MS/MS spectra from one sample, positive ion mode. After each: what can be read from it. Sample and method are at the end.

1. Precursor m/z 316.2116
strong (>30%): 316.2115 [precursor]
medium (5-30%): 109.1010 [C8H13+] 112.0758 [C6H10NO+] 137.0990 149.0591 [C9H9O2+ loss of C7H21NO3] 154.1235 [C9H16NO+ loss of C7H14O4] 162.9709 186.1503 211.1319 [C12H19O3+ loss of C4H11NO2] 237.1113
weak (<5%): 130.0887 255.1329
Call: Best ion formula, uncertain: C16H30NO5+. Estimated probability 0.51. RT 2.7 min.
Ranked candidates for C16H29NO5 [M+H]+: CC(C)COC(C)OC(=O)NCC1(CC(=O)O)CCCCC1: 0.12 | other: 0.88

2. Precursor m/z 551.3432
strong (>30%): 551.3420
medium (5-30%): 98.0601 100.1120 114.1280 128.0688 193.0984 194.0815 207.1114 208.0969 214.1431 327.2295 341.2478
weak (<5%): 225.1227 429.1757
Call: Low-mass fragments fit 114.1280 C7H16N+, 100.1120 C6H14N+. RT 2.9 min.

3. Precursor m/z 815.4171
strong (>30%): 190.0587 [C9H11NaO3+•] 235.1299 [C12H20NaO3+] 419.2042
medium (5-30%): 245.0783 [C12H14NaO4+] 387.1770 [C20H28NaO6+] 420.2067 488.2925 510.2770
weak (<5%): 191.0616 236.1297 371.1714 416.2059 417.1902 421.1866 421.2193 422.1635 813.3504
Call: Best ion formula, uncertain: C42H64NaO14+. This ion alone may not settle the call. Estimated probability 0.66. RT 3.0 min.

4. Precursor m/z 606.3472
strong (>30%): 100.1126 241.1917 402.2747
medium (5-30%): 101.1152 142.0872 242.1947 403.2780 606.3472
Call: Low-mass fragments fit 142.0872 C7H12NO2+, 100.1126 C6H14N+. RT 3.1 min.

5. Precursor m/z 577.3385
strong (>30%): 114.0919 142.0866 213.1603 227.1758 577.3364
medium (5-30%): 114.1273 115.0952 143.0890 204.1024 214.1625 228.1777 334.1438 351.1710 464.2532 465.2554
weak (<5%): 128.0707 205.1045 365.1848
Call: Low-mass fragments fit 142.0866 C7H12NO2+, 114.1273 C7H16N+, 114.0919 C6H12NO+. RT 3.1 min.

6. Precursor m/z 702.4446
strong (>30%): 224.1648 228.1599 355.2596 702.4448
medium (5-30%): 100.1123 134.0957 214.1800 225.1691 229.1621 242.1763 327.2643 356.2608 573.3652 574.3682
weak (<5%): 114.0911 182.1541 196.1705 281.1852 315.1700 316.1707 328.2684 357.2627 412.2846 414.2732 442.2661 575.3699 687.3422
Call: Low-mass fragments fit 134.0957 C9H12N+, 100.1123 C6H14N+. RT 3.1 min.

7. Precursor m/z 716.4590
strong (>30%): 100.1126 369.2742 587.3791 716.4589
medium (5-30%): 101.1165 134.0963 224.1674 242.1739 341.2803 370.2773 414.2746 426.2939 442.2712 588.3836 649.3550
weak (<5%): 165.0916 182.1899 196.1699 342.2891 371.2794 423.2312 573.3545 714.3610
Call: Low-mass fragments fit 134.0963 C9H12N+, 100.1126 C6H14N+. RT 3.1 min.

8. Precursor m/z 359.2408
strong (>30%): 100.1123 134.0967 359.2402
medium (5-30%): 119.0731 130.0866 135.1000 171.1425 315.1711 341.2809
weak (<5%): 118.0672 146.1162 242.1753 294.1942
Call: Low-mass fragments fit 134.0967 C9H12N+, 130.0866 C6H12NO2+, 100.1123 C6H14N+. RT 3.2 min.

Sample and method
Sample origin: Cyanobacteria
Mass spectrometer: maXis
Study: Cyanobacteria Plate 32 33 34
Accession: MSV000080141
